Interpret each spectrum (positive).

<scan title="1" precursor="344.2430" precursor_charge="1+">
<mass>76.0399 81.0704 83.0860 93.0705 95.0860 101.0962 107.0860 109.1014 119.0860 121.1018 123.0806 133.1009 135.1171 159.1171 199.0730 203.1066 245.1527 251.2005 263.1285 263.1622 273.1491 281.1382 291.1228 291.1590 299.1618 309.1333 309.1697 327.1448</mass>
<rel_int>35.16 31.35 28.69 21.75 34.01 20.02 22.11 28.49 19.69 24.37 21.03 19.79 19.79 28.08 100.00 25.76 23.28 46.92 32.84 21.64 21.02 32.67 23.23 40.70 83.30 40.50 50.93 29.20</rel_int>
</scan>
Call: The ion is C18H34NO5+. This ion alone may not settle the call. RT 370 s.

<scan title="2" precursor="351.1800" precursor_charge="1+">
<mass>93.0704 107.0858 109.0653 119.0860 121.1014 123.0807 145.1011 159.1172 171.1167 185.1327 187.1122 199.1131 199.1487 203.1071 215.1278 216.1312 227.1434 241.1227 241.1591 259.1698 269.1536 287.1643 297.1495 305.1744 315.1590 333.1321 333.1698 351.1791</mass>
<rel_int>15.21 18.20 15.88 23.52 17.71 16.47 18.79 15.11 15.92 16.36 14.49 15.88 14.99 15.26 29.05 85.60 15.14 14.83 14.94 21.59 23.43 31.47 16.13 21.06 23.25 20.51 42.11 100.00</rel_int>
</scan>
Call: The ion is C19H27O6+. RT 383 s.
Annotated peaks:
- 93.0704 C7H9+
- 107.0858 C8H11+
- 109.0653 C7H9O+
- 119.0860 C9H11+
- 121.1014 C9H13+
- 123.0807 C8H11O+
- 145.1011 C11H13+
- 159.1172 C12H15+
- 171.1167 C13H15+
- 185.1327 C14H17+
- 187.1122 C13H15O+
- 199.1131 C14H15O+
- 199.1487 C15H19+
- 203.1071 C13H15O2+
- 215.1278 C11H19O4+
- 227.1434 C16H19O+
- 241.1227 C16H17O2+
- 241.1591 C17H21O+
- 259.1698 C17H23O2+ (loss of C2H4O4)
- 269.1536 C18H21O2+ (loss of CH6O4)
- 287.1643 C18H23O3+ (loss of CH2O2 + H2O)
- 297.1495 C19H21O3+ (loss of 3 H2O)
- 305.1744 C18H25O4+ (loss of CH2O2)
- 315.1590 C19H23O4+ (loss of 2 H2O)
- 333.1698 C19H25O5+ (loss of H2O)
- 351.1791 C19H27O6+ precursor

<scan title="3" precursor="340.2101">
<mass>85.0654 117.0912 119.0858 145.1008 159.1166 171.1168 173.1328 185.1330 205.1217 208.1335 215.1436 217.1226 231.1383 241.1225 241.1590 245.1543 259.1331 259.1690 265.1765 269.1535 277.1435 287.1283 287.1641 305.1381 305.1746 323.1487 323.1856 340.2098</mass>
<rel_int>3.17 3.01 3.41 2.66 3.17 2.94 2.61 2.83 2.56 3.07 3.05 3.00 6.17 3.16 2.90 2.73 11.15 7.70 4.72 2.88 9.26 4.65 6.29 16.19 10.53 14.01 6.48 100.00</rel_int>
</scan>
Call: The ion is C16H31NNaO5+. This ion alone may not settle the call. RT 388 s.

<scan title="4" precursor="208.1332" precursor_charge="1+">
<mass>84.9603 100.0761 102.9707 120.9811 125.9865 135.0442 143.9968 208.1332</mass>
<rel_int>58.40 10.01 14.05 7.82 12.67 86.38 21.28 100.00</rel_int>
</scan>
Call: The ion is C12H18NO2+. RT 396 s.

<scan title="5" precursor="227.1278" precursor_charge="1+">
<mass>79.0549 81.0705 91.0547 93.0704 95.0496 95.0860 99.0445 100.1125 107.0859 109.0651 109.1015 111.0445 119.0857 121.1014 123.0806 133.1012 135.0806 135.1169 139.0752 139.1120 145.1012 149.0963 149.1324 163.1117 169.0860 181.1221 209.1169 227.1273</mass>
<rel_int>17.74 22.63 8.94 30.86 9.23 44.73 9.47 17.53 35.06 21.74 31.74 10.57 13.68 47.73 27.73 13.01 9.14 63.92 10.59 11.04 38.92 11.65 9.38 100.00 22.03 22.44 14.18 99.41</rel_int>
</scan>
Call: Ion C12H19O4+, likely [M+H]+ of C12H18O4; structure open. RT 398 s.
Annotated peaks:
- 79.0549 C6H7+
- 81.0705 C6H9+
- 91.0547 C7H7+
- 93.0704 C7H9+
- 95.0496 C6H7O+
- 95.0860 C7H11+
- 99.0445 C5H7O2+
- 107.0859 C8H11+
- 109.0651 C7H9O+
- 109.1015 C8H13+
- 111.0445 C6H7O2+
- 119.0857 C9H11+
- 121.1014 C9H13+
- 123.0806 C8H11O+
- 133.1012 C10H13+ (loss of C2H6O4)
- 135.0806 C9H11O+ (loss of C3H8O3)
- 135.1169 C10H15+ (loss of C2H4O4)
- 139.0752 C8H11O2+ (loss of C4H8O2)
- 139.1120 C9H15O+ (loss of C3H4O3)
- 145.1012 C11H13+ (loss of CH6O4)
- 149.0963 C10H13O+ (loss of C2H6O3)
- 149.1324 C11H17+ (loss of CH2O4)
- 163.1117 C11H15O+ (loss of CH2O2 + H2O)
- 169.0860 C9H13O3+ (loss of C3H6O)
- 181.1221 C11H17O2+ (loss of CH2O2)
- 209.1169 C12H17O3+ (loss of H2O)
- 227.1273 C12H19O4+ precursor

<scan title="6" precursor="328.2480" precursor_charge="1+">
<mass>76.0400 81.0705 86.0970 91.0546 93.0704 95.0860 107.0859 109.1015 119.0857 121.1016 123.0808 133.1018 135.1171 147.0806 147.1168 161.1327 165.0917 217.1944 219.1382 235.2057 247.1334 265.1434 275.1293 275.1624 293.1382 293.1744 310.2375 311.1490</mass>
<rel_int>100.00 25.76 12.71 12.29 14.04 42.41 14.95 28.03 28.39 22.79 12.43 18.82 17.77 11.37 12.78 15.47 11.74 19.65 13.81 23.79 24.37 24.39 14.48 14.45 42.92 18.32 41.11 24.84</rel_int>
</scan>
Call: Ion C18H34NO4+, likely [M+H]+ of C18H33NO4; structure open. RT 404 s.
Annotated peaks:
- 76.0400 C2H6NO2+
- 81.0705 C6H9+
- 86.0970 C5H12N+
- 91.0546 C7H7+
- 93.0704 C7H9+
- 95.0860 C7H11+
- 107.0859 C8H11+
- 109.1015 C8H13+
- 119.0857 C9H11+
- 121.1016 C9H13+
- 123.0808 C8H11O+
- 133.1018 C10H13+
- 135.1171 C10H15+
- 147.0806 C10H11O+
- 147.1168 C11H15+
- 161.1327 C12H17+
- 165.0917 C10H13O2+
- 235.2057 C16H27O+ (loss of C2H7NO3)
- 310.2375 C18H32NO3+ (loss of H2O)

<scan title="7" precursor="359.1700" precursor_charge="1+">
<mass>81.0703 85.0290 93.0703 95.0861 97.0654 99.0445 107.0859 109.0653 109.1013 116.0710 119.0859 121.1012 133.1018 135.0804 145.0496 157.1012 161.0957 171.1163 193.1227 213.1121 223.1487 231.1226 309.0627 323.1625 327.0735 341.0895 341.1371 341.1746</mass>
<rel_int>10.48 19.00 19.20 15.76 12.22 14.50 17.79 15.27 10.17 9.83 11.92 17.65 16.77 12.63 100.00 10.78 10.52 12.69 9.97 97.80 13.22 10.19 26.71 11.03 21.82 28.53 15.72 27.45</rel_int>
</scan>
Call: Best ion formula, uncertain: C17H27O8+. RT 424 s.
Annotated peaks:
- 81.0703 C6H9+
- 85.0290 C4H5O2+
- 93.0703 C7H9+
- 95.0861 C7H11+
- 97.0654 C6H9O+
- 99.0445 C5H7O2+
- 107.0859 C8H11+
- 109.0653 C7H9O+
- 109.1013 C8H13+
- 119.0859 C9H11+
- 121.1012 C9H13+
- 133.1018 C10H13+
- 135.0804 C9H11O+
- 145.0496 C6H9O4+
- 157.1012 C12H13+
- 161.0957 C11H13O+
- 171.1163 C13H15+
- 193.1227 C12H17O2+
- 213.1121 C11H17O4+
- 231.1226 C11H19O5+

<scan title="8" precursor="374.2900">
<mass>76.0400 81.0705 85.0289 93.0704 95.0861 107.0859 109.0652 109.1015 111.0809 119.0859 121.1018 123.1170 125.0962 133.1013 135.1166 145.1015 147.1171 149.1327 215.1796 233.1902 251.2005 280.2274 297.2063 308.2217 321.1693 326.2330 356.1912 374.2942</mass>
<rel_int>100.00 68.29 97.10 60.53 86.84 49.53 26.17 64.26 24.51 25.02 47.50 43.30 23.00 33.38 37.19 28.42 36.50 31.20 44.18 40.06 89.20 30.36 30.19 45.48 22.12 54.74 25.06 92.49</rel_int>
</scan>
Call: Best ion formula, uncertain: C20H40NO5+. RT 430 s.
Annotated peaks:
- 76.0400 C2H6NO2+
- 81.0705 C6H9+
- 85.0289 C4H5O2+
- 93.0704 C7H9+
- 95.0861 C7H11+
- 107.0859 C8H11+
- 109.0652 C7H9O+
- 109.1015 C8H13+
- 111.0809 C7H11O+
- 119.0859 C9H11+
- 121.1018 C9H13+
- 123.1170 C9H15+
- 125.0962 C8H13O+
- 133.1013 C10H13+
- 135.1166 C10H15+
- 145.1015 C11H13+
- 147.1171 C11H15+
- 149.1327 C11H17+
- 280.2274 C17H30NO2+ (loss of C3H10O3)
- 297.2063 C17H29O4+ (loss of C3H11NO)
- 308.2217 C18H30NO3+ (loss of C2H10O2)
- 326.2330 C18H32NO4+ (loss of C2H8O)
- 374.2942 C20H40NO5+ precursor

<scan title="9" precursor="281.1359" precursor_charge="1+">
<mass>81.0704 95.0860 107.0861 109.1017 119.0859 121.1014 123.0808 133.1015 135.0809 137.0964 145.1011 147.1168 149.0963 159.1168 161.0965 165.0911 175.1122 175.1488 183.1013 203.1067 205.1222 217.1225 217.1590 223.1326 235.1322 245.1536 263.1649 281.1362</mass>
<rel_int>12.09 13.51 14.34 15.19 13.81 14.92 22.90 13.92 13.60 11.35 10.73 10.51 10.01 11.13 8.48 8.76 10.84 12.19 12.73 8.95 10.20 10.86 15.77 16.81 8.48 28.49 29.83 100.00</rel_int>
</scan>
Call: The ion is C13H22NaO5+. This ion alone may not settle the call. RT 431 s.
Annotated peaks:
- 81.0704 C6H9+
- 95.0860 C7H11+
- 107.0861 C8H11+
- 109.1017 C8H13+
- 119.0859 C9H11+
- 121.1014 C9H13+
- 123.0808 C8H11O+
- 133.1015 C10H13+
- 135.0809 C9H11O+
- 137.0964 C9H13O+
- 145.1011 C11H13+
- 147.1168 C11H15+
- 149.0963 C10H13O+
- 159.1168 C12H15+
- 161.0965 C11H13O+
- 165.0911 C10H13O2+
- 175.1122 C12H15O+
- 183.1013 C10H15O3+ (loss of C3H7NaO2)
- 203.1067 C13H15O2+ (loss of H7NaO3)
- 205.1222 C13H17O2+ (loss of H5NaO3)
- 223.1326 C13H19O3+ (loss of H3NaO2)
- 281.1362 C13H22NaO5+ precursor

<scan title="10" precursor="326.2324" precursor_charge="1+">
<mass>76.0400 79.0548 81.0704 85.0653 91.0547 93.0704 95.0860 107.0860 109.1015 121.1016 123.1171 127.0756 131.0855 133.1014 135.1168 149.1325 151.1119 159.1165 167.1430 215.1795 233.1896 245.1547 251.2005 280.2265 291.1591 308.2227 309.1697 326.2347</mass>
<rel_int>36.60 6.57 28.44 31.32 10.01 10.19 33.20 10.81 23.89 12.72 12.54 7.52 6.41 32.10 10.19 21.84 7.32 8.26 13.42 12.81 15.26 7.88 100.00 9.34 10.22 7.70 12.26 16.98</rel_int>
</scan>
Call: Tentatively the lipid FA 16:2;O amide of glycine (C18H31NO4, [M+H]+). RT 440 s.
Annotated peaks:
- 76.0400 C2H6NO2+
- 79.0548 C6H7+
- 81.0704 C6H9+
- 85.0653 C5H9O+
- 91.0547 C7H7+
- 93.0704 C7H9+
- 95.0860 C7H11+
- 107.0860 C8H11+
- 109.1015 C8H13+
- 121.1016 C9H13+
- 123.1171 C9H15+
- 127.0756 C7H11O2+
- 131.0855 C10H11+
- 133.1014 C10H13+
- 135.1168 C10H15+
- 149.1325 C11H17+
- 151.1119 C10H15O+
- 159.1165 C12H15+
- 167.1430 C11H19O+
- 215.1795 C16H23+
- 233.1896 C16H25O+ (loss of C2H7NO3)
- 245.1547 C16H21O2+ (loss of C2H11NO2)
- 251.2005 C16H27O2+ (loss of C2H5NO2)
- 308.2227 C18H30NO3+ (loss of H2O)
- 326.2347 C18H32NO4+ precursor

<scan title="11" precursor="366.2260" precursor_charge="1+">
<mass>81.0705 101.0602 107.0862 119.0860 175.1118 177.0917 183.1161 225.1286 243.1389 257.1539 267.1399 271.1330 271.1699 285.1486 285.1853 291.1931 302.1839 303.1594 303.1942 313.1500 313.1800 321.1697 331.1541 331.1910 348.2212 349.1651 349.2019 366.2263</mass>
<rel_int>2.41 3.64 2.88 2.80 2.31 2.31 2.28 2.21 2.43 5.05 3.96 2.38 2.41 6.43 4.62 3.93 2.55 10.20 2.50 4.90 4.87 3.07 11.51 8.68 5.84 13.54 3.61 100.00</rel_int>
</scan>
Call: Ion C20H32NO5+, likely [M+NH4]+ of C20H28O5; structure open. RT 440 s.
Annotated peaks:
- 81.0705 C6H9+
- 101.0602 C5H9O2+
- 107.0862 C8H11+
- 119.0860 C9H11+
- 175.1118 C12H15O+
- 177.0917 C11H13O2+
- 257.1539 C17H21O2+
- 271.1330 C17H19O3+ (loss of C3H13NO2)
- 271.1699 C18H23O2+ (loss of C2H9NO3)
- 285.1486 C18H21O3+ (loss of C2H11NO2)
- 285.1853 C19H25O2+ (loss of CH7NO3)
- 303.1594 C18H23O4+ (loss of C2H9NO)
- 313.1800 C20H25O3+ (loss of 2 H2O + NH3)
- 321.1697 C18H25O5+ (loss of C2H7N)
- 331.1910 C20H27O4+ (loss of H2O + NH3)
- 349.2019 C20H29O5+ (loss of NH3)
- 366.2263 C20H32NO5+ precursor

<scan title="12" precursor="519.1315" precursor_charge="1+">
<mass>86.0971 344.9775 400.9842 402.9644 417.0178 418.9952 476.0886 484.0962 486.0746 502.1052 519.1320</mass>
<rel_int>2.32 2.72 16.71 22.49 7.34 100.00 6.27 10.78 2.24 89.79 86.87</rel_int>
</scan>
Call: Losses from the precursor: NH3 to 502.1052, H2O + NH3 to 484.0962. No confident formula. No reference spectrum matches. RT 482 s.

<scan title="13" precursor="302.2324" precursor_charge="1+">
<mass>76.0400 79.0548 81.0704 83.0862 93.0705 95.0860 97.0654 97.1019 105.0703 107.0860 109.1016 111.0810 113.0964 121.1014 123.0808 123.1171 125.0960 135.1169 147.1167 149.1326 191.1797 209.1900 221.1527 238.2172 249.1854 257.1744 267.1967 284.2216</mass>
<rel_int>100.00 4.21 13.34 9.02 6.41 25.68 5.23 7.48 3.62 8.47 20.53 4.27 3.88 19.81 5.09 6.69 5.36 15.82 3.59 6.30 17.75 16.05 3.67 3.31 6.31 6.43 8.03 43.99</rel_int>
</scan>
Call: Tentatively the lipid FA 14:0;O amide of glycine (C16H31NO4, [M+H]+). RT 486 s.
Annotated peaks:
- 76.0400 C2H6NO2+
- 79.0548 C6H7+
- 81.0704 C6H9+
- 83.0862 C6H11+
- 93.0705 C7H9+
- 95.0860 C7H11+
- 97.0654 C6H9O+
- 97.1019 C7H13+
- 107.0860 C8H11+
- 109.1016 C8H13+
- 111.0810 C7H11O+
- 121.1014 C9H13+
- 123.0808 C8H11O+
- 123.1171 C9H15+
- 125.0960 C8H13O+
- 135.1169 C10H15+
- 149.1326 C11H17+
- 191.1797 C14H23+
- 209.1900 C14H25O+ (loss of C2H7NO3)
- 249.1854 C16H25O2+ (loss of 2 H2O + NH3)
- 257.1744 C14H25O4+ (loss of C2H7N)
- 267.1967 C16H27O3+ (loss of H2O + NH3)
- 284.2216 C16H30NO3+ (loss of H2O)

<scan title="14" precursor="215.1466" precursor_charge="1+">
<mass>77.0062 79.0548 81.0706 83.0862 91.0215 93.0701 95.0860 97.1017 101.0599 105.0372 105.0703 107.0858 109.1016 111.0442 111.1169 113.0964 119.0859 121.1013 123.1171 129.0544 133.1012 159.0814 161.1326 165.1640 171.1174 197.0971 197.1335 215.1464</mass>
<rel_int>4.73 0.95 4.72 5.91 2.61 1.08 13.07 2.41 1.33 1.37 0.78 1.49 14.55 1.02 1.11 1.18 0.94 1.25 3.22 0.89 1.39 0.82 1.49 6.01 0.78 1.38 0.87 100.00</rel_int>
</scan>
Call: Ion C12H23OS+, likely [M+H]+ of C12H22OS; structure open. RT 490 s.
Annotated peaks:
- 77.0062 C2H5OS+
- 79.0548 C6H7+
- 81.0706 C6H9+
- 83.0862 C6H11+
- 91.0215 C3H7OS+
- 93.0701 C7H9+
- 95.0860 C7H11+
- 97.1017 C7H13+
- 105.0372 C4H9OS+
- 105.0703 C8H9+
- 107.0858 C8H11+
- 109.1016 C8H13+
- 111.1169 C8H15+
- 113.0964 C7H13O+
- 119.0859 C9H11+ (loss of C3H12OS)
- 121.1013 C9H13+ (loss of C3H10OS)
- 123.1171 C9H15+ (loss of C3H8OS)
- 133.1012 C10H13+ (loss of C2H10OS)
- 161.1326 C12H17+ (loss of H6OS)
- 165.1640 C12H21+ (loss of H2OS)
- 215.1464 C12H23OS+ precursor

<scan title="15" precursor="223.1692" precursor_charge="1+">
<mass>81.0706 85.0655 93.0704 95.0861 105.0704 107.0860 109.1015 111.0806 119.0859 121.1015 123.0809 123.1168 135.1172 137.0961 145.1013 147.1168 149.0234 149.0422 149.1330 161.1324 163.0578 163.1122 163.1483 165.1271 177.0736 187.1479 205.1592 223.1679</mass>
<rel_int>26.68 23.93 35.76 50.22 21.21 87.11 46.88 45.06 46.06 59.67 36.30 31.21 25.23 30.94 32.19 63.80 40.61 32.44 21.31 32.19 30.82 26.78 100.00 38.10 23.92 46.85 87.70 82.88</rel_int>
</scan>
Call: Losses from the precursor: H2O to 205.1592, 2 H2O to 187.1479, C2H4O2 to 163.1483. Ranked ion formulas (unconfirmed): C14H23O2+ (78% of fragment height). Assuming C14H23O2+: assigned ions: 205.1592 C14H21O+, 187.1479 C14H19+, 165.1271 C11H17O+, 163.1483 C12H19+, 163.1122 C11H15O+, 161.1324 C12H17+, 149.1330 C11H17+, 147.1168 C11H15+, 145.1013 C11H13+, 137.0961 C9H13O+, 135.1172 C10H15+, 123.1168 C9H15+, 123.0809 C8H11O+, 121.1015 C9H13+, 119.0859 C9H11+, 111.0806 C7H11O+, 109.1015 C8H13+, 107.0860 C8H11+, 105.0704 C8H9+, 95.0861 C7H11+, 93.0704 C7H9+, 85.0655 C5H9O+, 81.0706 C6H9+. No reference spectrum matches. RT 506 s.

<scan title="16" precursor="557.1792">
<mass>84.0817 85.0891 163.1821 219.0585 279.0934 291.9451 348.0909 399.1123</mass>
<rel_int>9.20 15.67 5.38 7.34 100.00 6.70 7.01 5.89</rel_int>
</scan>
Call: Best ion formula, uncertain: C36H31O2P2+. This ion alone may not settle the call. RT 507 s.

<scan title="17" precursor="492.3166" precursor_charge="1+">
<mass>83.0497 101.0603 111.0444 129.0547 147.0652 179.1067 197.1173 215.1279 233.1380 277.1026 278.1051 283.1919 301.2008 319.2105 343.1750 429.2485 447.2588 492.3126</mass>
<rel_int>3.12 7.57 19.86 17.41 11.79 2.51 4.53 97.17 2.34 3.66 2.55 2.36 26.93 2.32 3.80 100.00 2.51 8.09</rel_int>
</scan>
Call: Best ion formula, uncertain: C24H46NO9+. RT 532 s.
Annotated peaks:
- 101.0603 C5H9O2+
- 111.0444 C6H7O2+
- 129.0547 C6H9O3+
- 147.0652 C6H11O4+
- 197.1173 C11H17O3+
- 215.1279 C11H19O4+
- 301.2008 C16H29O5+
- 429.2485 C22H37O8+ (loss of C2H9NO)
- 492.3126 C24H46NO9+ precursor

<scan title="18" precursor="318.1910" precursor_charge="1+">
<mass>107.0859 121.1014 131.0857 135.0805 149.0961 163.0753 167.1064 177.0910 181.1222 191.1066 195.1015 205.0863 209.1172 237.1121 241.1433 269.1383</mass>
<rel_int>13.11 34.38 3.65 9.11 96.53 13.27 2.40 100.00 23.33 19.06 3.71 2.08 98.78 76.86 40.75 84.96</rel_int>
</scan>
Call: Ion C15H28NO6+, likely [M+NH4]+ of C15H24O6; structure open. RT 566 s.
Annotated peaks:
- 107.0859 C8H11+
- 121.1014 C9H13+
- 135.0805 C9H11O+
- 149.0961 C10H13O+
- 163.0753 C10H11O2+
- 181.1222 C11H17O2+
- 191.1066 C12H15O2+
- 209.1172 C12H17O3+
- 237.1121 C13H17O4+ (loss of C2H11NO2)
- 241.1433 C13H21O4+ (loss of C2H7NO2)
- 269.1383 C14H21O5+ (loss of CH7NO)

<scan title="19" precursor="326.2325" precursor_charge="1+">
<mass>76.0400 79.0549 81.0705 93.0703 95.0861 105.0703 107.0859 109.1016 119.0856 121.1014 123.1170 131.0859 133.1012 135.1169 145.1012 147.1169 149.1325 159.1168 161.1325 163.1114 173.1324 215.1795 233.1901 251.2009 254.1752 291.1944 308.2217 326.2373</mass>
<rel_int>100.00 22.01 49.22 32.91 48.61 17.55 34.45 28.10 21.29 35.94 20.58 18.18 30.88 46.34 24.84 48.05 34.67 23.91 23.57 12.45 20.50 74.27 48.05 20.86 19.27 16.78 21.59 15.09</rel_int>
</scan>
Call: Tentatively the lipid FA 16:2;O amide of glycine (C18H31NO4, [M+H]+). RT 567 s.
Annotated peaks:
- 76.0400 C2H6NO2+
- 79.0549 C6H7+
- 81.0705 C6H9+
- 93.0703 C7H9+
- 95.0861 C7H11+
- 105.0703 C8H9+
- 107.0859 C8H11+
- 109.1016 C8H13+
- 119.0856 C9H11+
- 121.1014 C9H13+
- 123.1170 C9H15+
- 131.0859 C10H11+
- 133.1012 C10H13+
- 135.1169 C10H15+
- 145.1012 C11H13+
- 147.1169 C11H15+
- 149.1325 C11H17+
- 159.1168 C12H15+
- 161.1325 C12H17+
- 163.1114 C11H15O+
- 173.1324 C13H17+
- 215.1795 C16H23+
- 233.1901 C16H25O+ (loss of C2H7NO3)
- 251.2009 C16H27O2+ (loss of C2H5NO2)
- 254.1752 C14H24NO3+ (loss of C4H8O)
- 308.2217 C18H30NO3+ (loss of H2O)

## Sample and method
Source given for the study: environmental samples
Instrument: Q Exactive
Depth (m): 10
Material: seawater dissolved organic matter
Method: C18 reverse phase, Q Exactive
Extract: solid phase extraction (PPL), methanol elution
Setting: reef
Study: DOM samples from Aruba 2019
